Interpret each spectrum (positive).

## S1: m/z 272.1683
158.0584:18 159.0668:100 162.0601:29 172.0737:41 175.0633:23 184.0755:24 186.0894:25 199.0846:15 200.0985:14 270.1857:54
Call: Ion formula probably C17H22NO2+. A better scan would help confirm this. Retention 4.1 min.
Annotated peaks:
- 186.0894 = C12H12NO+
- 184.0755 = C12H10NO+
- 172.0737 = C11H10NO+
- 158.0584 = C10H8NO+

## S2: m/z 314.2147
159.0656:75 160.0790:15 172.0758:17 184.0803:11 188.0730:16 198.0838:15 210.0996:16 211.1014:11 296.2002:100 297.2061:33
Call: Likely formula C20H27NO2 ([M+H]+, ion C20H28NO2+). Retention 4.2 min.

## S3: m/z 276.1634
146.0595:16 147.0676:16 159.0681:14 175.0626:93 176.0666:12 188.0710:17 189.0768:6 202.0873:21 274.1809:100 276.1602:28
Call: Ion formula probably C16H22NO3+. A better scan would help confirm this. Retention 4.3 min.
Annotated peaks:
- 276.1602 = precursor
- 202.0873 = C12H12NO2+
- 188.0710 = C11H10NO2+
- 146.0595 = C9H8NO+
Possible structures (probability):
- 2-heptyl-1,3-dihydroxyquinolin-4-one, CCCCCCCc1c(O)c(=O)c2ccccc2n1O as [M+H]+, p=6%
- 1-hydroxy-2-(7-hydroxyheptyl)quinolin-1-ium-4-ol, OCCCCCCCc1cc(O)c2ccccc2[n+]1O as [M+H]+, p=5%
- 3-hydroxy-2-(7-hydroxyheptyl)-1H-quinolin-4-one, OCCCCCCCc1nc2ccccc2c(O)c1O as [M+H]+ (in silico), p=5%
- none of these, p=84%

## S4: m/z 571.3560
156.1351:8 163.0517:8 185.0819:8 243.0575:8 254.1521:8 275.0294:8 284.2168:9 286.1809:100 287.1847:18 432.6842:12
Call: Likely formula C18H23NO2 ([2M+H]+, ion C36H47N2O4+). Likely class: Quinolines and derivatives. Another ion of the same compound would help confirm this. Retention 4.3 min.
Annotated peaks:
- 286.1809 = C18H24NO2+
- 254.1521 = C17H20NO+
- 185.0819 = C9H13O4+
- 163.0517 = C8H7N2O2+

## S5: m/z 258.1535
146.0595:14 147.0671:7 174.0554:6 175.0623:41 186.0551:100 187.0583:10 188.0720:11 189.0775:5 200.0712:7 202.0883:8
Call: Reads as calcium adduct ion (CaC13H25NNa+). Retention 4.4 min.

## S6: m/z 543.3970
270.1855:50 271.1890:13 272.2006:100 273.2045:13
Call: Ion formula probably C36H51N2O2+. Retention 4.5 min.
Annotated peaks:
- 272.2006 = C18H26NO+
- 270.1855 = C18H24NO+

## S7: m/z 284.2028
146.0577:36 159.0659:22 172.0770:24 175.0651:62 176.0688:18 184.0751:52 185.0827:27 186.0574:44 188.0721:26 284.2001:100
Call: Reads as calcium adduct ion (CaC13H30N3O+). Retention 4.6 min.

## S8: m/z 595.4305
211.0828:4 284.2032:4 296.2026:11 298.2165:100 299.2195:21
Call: Ion formula probably C40H55N2O2+. Likely class: Quinolines and derivatives. Retention 4.7 min.
Annotated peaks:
- 298.2165 = C20H28NO+
- 296.2026 = C20H26NO+
- 284.2032 = C19H26NO+

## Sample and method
Organism or sample type: Pseudomonas aeruginosa
Acquired on: microTOF LC
Study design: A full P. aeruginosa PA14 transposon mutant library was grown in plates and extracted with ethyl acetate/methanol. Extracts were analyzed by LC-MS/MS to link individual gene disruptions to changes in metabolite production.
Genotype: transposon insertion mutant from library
Extract: ethyl acetate/methanol
Strain: PA14
Project: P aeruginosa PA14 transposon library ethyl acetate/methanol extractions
Keywords: proteomics
